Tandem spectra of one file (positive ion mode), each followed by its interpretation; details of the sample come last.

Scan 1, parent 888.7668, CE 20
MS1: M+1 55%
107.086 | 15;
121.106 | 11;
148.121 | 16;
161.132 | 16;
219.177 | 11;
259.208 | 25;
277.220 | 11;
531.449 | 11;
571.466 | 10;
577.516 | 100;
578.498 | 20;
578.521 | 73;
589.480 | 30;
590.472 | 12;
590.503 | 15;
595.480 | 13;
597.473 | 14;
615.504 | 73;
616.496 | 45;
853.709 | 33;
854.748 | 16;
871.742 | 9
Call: The ion is C55H102NO7+. Class: Glycerolipids. This scan alone may not settle the call. Estimated probability 0.96. tR 446 s.

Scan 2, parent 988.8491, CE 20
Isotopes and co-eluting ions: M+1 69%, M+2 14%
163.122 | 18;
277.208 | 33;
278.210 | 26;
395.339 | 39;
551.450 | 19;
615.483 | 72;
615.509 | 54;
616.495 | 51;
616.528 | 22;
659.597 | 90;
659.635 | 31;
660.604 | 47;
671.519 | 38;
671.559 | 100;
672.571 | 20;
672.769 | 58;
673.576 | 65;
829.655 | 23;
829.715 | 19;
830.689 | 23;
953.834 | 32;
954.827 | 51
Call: Best ion formula, uncertain: C61H114NO8+. This scan alone may not settle the call. Estimated probability 0.75. tR 443 s.

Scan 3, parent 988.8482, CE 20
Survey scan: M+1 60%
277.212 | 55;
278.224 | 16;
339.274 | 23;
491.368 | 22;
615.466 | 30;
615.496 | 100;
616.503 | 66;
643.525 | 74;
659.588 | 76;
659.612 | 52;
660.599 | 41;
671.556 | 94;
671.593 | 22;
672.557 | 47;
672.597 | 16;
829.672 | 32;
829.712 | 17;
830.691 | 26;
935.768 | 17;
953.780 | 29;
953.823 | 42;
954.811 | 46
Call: Best ion formula, uncertain: C61H114NO8+. This scan alone may not settle the call. Estimated probability 0.75. tR 440 s.

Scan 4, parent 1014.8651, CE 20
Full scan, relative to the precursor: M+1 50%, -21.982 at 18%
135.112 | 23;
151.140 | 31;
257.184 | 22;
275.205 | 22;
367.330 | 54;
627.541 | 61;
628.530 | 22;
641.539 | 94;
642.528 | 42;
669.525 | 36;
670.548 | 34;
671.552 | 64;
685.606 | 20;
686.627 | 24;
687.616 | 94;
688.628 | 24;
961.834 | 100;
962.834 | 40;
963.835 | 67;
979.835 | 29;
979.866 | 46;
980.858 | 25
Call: Losses from the precursor: H2O + NH3 to 979.835. Fragments with one fitting formula: 135.112 C5H15N2O2+. tR 446 s.

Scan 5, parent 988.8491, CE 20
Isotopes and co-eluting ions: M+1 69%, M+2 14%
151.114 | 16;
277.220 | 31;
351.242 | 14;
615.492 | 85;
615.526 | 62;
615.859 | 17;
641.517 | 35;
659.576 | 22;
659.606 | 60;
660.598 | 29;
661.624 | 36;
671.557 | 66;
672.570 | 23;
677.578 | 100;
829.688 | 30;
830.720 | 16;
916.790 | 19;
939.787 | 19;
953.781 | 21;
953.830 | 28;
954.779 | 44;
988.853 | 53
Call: Best ion formula, uncertain: C61H114NO8+. This scan alone may not settle the call. tR 442 s.

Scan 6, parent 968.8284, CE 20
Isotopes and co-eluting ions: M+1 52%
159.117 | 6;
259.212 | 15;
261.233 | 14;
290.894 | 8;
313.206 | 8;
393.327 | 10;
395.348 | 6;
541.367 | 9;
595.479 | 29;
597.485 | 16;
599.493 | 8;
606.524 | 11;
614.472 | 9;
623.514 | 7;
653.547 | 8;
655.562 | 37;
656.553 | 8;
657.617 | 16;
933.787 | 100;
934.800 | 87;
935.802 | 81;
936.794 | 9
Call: Fragments with one fitting formula: 159.117 C12H15+. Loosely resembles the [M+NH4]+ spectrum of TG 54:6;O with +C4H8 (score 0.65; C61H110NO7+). tR 447 s.

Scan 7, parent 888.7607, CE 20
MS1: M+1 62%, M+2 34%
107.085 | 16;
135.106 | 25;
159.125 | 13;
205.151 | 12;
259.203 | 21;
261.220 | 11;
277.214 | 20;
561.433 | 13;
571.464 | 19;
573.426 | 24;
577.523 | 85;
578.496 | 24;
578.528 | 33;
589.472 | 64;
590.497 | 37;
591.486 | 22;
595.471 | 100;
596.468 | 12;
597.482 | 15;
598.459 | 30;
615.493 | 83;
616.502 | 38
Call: Best ion formula, uncertain: C55H102NO7+. This scan alone may not settle the call. tR 444 s.

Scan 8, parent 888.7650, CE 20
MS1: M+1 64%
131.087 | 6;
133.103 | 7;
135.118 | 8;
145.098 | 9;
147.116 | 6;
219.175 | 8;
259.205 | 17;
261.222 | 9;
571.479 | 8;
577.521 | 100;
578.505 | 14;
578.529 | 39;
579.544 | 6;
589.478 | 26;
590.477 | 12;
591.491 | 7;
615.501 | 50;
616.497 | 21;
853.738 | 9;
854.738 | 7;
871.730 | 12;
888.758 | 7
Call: Fragment formulas: 616.497 C38H66NO5+, 615.501 C39H67O5+, 577.521 C37H69O4+. Best ion formula, uncertain: C55H102NO7+. Class: Glycerolipids. Estimated probability 0.76. tR 447 s.

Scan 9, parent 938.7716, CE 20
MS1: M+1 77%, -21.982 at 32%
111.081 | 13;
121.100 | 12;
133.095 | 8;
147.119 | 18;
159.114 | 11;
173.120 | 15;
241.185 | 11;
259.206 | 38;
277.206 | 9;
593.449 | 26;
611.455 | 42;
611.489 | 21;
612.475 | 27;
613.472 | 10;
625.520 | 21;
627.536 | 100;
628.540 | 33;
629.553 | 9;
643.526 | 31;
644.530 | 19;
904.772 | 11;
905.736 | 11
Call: Best ion formula, uncertain: C57H105NNaO7+. Another ion of the same compound would help confirm this. Estimated probability 0.86. tR 439 s.

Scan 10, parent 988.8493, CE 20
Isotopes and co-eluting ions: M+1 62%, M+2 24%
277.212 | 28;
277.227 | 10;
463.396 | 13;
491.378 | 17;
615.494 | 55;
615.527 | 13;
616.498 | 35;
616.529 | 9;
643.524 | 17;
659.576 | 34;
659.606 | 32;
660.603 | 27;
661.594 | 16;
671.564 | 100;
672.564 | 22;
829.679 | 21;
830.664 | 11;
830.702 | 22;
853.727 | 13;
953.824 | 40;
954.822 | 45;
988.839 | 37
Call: Best ion formula, uncertain: C61H114NO8+. Estimated probability 0.76. tR 441 s.

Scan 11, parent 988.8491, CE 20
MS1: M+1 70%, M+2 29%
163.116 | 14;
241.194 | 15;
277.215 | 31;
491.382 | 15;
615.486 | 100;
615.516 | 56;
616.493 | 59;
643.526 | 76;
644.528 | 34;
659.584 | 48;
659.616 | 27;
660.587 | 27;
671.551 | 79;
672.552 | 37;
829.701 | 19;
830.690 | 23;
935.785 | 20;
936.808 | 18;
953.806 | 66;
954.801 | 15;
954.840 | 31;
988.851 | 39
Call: Best ion formula, uncertain: C61H114NO8+. This scan alone may not settle the call. Estimated probability 0.75. tR 439 s.

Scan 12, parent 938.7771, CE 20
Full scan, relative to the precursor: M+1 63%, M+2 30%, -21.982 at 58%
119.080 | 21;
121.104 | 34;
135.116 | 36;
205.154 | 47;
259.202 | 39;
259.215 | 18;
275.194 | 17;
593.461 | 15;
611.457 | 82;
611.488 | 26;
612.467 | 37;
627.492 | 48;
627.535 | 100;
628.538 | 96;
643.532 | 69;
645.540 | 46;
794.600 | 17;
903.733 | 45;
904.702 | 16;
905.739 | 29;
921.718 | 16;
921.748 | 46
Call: Best ion formula, uncertain: C57H105NNaO7+. Another ion of the same compound would help confirm this. Estimated probability 0.71. tR 440 s.

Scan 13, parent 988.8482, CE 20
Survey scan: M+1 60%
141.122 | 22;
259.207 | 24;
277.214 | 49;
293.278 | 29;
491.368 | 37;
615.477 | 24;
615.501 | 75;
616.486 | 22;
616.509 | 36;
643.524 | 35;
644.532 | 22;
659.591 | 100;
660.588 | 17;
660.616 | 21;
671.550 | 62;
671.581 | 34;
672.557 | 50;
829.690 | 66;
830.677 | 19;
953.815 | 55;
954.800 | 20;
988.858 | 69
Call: Losses from the precursor: H2O + NH3 to 953.815. Best ion formula, uncertain: C61H114NO8+. This scan alone may not settle the call. Estimated probability 0.75. tR 440 s.

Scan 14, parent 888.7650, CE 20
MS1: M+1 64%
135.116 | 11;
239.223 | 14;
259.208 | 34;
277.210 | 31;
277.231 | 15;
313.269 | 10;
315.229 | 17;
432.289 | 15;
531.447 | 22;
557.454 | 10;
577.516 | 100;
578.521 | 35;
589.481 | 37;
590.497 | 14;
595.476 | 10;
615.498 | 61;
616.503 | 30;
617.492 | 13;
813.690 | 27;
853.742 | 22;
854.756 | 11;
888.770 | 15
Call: Best ion formula, uncertain: C55H102NO7+. This scan alone may not settle the call. Estimated probability 0.75. tR 447 s.

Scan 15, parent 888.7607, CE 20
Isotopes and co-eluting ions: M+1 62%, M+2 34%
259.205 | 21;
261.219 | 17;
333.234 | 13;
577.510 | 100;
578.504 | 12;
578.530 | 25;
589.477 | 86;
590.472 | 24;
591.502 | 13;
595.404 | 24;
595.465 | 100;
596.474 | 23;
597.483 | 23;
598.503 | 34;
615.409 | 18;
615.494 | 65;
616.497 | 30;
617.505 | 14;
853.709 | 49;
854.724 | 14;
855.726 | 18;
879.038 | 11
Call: Best ion formula, uncertain: C55H102NO7+. This scan alone may not settle the call. tR 444 s.

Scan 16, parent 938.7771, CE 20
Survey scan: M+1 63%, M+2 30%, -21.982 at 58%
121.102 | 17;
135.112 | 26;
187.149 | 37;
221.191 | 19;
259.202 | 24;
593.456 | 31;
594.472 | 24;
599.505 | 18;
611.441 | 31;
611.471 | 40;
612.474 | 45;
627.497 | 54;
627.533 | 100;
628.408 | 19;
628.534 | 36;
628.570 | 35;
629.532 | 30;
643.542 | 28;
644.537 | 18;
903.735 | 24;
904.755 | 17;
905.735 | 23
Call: Assigned ions: 627.533 C41H71O4+, 627.497 C40H67O5+, 611.471 C39H63O5+, 187.149 C14H19+. Best ion formula, uncertain: C59H104NO7+. Estimated probability 0.54. tR 441 s.

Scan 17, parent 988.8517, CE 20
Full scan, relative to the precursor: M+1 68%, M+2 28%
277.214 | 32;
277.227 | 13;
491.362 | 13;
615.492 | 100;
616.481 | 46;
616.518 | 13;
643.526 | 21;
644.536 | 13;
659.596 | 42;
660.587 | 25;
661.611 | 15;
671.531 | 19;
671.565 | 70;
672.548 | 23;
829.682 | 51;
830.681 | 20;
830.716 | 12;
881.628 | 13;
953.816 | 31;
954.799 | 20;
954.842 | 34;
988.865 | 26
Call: Losses from the precursor: H2O + NH3 to 953.816. Best ion formula, uncertain: C61H114NO8+. This scan alone may not settle the call. Estimated probability 0.75. tR 442 s.

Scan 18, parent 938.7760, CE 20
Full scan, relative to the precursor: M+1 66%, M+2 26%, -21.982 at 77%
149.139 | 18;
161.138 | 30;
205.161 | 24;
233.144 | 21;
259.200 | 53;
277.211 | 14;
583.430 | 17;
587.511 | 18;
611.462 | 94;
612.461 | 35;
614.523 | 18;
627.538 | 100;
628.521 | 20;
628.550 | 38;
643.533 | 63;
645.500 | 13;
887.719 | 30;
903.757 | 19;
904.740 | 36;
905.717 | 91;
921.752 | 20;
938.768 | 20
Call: Losses from the precursor: NH3 to 921.752. Fragments: 643.533 C41H71O5+, 628.550 C37H74NO6+, 627.538 C41H71O4+. Best ion formula, uncertain: C59H104NO7+. tR 441 s.

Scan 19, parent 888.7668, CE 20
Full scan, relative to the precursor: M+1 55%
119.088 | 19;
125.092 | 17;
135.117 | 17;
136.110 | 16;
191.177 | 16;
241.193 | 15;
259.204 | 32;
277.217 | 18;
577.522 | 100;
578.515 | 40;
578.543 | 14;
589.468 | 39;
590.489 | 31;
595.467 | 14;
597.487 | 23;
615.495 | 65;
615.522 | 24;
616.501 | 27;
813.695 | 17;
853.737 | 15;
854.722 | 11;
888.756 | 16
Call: Best ion formula, uncertain: C55H102NO7+. This scan alone may not settle the call. Estimated probability 0.79. tR 446 s.

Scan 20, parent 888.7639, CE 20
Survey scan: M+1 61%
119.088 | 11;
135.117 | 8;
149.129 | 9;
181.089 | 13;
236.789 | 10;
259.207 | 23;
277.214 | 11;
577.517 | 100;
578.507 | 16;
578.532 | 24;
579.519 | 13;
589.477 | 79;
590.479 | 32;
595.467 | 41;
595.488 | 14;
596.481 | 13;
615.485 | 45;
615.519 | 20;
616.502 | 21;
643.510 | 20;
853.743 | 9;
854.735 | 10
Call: Best ion formula, uncertain: C55H102NO7+. This scan alone may not settle the call. tR 445 s.

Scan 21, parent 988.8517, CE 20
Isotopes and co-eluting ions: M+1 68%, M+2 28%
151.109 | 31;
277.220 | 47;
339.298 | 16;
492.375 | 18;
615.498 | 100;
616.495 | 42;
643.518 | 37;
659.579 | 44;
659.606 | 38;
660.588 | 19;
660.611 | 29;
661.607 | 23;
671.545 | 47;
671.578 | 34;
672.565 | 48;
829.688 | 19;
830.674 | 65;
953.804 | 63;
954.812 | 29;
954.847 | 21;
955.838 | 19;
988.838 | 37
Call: Best ion formula, uncertain: C61H114NO8+. This scan alone may not settle the call. Estimated probability 0.75. tR 442 s.

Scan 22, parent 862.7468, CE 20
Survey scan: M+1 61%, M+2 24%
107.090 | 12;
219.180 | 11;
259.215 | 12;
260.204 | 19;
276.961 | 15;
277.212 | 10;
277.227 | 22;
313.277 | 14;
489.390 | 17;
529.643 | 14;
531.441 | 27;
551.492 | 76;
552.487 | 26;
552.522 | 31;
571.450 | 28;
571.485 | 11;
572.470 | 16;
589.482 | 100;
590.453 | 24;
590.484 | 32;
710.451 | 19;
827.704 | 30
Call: The ion is C53H100NO7+. This scan alone may not settle the call. tR 443 s.

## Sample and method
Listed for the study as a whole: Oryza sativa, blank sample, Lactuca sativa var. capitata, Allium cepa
Mass spectrometer: Waters Xevo G2 Q-Tof
Run details: organism: Brassica napus; tissue: seed
Dataset: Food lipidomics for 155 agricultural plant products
